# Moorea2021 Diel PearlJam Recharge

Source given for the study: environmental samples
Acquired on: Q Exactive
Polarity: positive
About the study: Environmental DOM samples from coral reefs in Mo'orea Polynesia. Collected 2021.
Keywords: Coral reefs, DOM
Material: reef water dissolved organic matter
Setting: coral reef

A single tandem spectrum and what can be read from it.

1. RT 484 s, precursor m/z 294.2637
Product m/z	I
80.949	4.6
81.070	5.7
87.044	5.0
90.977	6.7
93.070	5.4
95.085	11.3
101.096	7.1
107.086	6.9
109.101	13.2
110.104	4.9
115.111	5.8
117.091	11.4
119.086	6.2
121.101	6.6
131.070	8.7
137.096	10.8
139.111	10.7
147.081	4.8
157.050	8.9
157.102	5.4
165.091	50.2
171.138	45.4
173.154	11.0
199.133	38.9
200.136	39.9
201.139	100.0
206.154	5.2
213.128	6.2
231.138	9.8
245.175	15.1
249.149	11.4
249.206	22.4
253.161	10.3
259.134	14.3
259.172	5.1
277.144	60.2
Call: Ion formula probably C15H36NO4+. This scan alone may not settle the call. Much of the strong signal is not assigned to this ion.
